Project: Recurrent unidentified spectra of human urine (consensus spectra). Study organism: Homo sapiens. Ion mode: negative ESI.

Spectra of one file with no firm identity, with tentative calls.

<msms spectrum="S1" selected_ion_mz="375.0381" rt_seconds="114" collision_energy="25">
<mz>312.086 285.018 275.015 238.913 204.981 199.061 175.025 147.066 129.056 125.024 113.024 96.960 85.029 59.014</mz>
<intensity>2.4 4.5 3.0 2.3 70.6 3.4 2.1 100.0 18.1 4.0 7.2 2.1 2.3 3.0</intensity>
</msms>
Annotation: By mass alone: 113.024 C5H5O3-. Tentative formulas, best first: C13H10F3N4O4S- 0.14. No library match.

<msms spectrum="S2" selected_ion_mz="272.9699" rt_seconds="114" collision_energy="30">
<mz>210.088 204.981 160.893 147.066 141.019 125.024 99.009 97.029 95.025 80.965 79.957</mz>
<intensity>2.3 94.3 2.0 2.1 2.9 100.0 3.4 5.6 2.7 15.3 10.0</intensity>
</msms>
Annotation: Likely inorganic or metal-containing ion. This scan alone may not settle the call. (p = 0.78)

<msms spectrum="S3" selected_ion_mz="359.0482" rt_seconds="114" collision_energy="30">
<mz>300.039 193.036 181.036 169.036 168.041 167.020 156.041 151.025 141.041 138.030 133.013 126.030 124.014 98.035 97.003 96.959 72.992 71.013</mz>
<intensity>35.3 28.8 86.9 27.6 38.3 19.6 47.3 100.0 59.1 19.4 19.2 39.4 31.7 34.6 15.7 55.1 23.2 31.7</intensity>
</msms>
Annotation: By mass alone: 138.030 C5H4N3O2-, 98.035 C3H4N3O-, 72.992 C2HO3-, 71.013 C3H3O2-. Formula: undetermined. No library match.

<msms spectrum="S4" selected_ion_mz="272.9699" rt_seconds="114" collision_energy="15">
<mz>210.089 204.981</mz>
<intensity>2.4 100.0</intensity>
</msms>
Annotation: Likely inorganic or metal-containing ion. (p = 0.80)

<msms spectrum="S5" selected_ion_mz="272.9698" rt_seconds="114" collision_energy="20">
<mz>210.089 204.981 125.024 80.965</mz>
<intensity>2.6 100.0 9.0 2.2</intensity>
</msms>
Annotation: Likely inorganic or metal-containing ion. (p = 0.80)

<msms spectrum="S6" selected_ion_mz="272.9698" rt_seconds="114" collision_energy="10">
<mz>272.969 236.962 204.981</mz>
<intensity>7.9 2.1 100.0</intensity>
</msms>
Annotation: Likely inorganic or metal-containing ion. (p = 0.80)

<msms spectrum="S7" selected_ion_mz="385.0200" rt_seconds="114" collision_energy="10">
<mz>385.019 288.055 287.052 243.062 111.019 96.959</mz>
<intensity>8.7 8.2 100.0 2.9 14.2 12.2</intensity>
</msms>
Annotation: By mass alone: 111.019 C4H3N2O2-. Tentative formulas, best first: C14H13N2O7S2- 0.08. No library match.

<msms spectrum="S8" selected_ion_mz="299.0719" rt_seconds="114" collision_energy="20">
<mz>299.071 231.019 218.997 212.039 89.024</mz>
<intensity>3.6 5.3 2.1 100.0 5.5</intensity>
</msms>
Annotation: Ion C12H15N2O5S-, likely [M-H]- of C12H16N2O5S; structure open. This scan alone may not settle the call. (p = 0.92).
Annotated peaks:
  m/z 89.024 C3H5O3-
  m/z 212.039 C9H10NO3S-
  m/z 299.071 C12H15N2O5S- (precursor)
Structure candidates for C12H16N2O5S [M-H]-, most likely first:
  NC(CSc1cc(CC(N)C(=O)O)ccc1O)C(=O)O, p=0.27
  NC(CSc1cc(O)cc(CC(N)C(=O)O)c1)C(=O)O (in silico), p=0.04
  something else, p=0.69

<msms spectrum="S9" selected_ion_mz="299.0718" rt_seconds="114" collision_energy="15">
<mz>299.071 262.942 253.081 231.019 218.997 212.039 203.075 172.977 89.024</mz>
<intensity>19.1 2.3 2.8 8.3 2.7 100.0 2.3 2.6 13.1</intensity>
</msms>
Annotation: Ion C12H15N2O5S-, likely [M-H]- of C12H16N2O5S; structure open. Class: Carboxylic acids and derivatives. This scan alone may not settle the call. (p = 0.92).
Annotated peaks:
  m/z 89.024 C3H5O3-
  m/z 212.039 C9H10NO3S-
  m/z 299.071 C12H15N2O5S- (precursor)
Structure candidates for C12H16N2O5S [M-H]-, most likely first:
  NC(CSc1cc(CC(N)C(=O)O)ccc1O)C(=O)O, p=0.27
  NC(CSc1cc(O)cc(CC(N)C(=O)O)c1)C(=O)O (in silico), p=0.04
  something else, p=0.69

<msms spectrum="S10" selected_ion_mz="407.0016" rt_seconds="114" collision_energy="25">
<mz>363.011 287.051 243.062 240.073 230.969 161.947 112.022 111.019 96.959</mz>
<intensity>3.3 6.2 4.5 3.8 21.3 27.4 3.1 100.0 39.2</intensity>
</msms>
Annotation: Mass differences fit C6H8O6 to 230.969. By mass alone: 111.019 C4H3N2O2-. Formula: undetermined. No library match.

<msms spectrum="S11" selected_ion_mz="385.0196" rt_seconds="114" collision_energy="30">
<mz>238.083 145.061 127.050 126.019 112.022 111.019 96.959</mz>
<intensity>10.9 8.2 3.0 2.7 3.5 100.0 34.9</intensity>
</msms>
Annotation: By mass alone: 145.061 C5H9N2O3-, 111.019 C4H3N2O2-. Formula: undetermined. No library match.

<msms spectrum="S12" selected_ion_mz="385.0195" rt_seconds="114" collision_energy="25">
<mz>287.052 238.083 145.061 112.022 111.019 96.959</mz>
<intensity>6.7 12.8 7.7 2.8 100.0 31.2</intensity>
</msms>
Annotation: By mass alone: 145.061 C5H9N2O3-, 111.019 C4H3N2O2-. Formula: undetermined. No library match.

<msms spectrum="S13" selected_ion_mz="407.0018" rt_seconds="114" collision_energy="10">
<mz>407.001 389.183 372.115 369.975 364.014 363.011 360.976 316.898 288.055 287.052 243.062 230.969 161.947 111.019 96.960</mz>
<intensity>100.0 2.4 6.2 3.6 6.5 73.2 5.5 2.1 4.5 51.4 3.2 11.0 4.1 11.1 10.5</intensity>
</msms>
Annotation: Mass differences fit CO2 to 363.011, C6H8O6 to 230.969. By mass alone: 111.019 C4H3N2O2-. Formula: undetermined. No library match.

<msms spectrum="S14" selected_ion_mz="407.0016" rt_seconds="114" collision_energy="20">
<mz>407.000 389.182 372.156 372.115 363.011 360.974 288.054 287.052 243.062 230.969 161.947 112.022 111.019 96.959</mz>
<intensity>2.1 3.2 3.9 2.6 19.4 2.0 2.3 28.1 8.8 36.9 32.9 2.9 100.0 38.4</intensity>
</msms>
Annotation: Mass differences fit CO2 to 363.011, C6H8O6 to 230.969. By mass alone: 111.019 C4H3N2O2-. Formula: undetermined. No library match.

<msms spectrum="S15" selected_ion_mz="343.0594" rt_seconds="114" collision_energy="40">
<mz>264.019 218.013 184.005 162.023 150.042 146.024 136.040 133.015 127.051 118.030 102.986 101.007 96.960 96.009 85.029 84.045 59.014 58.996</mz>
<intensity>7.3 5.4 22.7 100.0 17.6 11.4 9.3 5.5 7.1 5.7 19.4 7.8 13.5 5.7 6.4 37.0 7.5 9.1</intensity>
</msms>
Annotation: By mass alone: 96.009 C4H2NO2-, 85.029 C4H5O2-, 84.045 C4H6NO-, 59.014 C2H3O2-. Formula: undetermined. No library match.
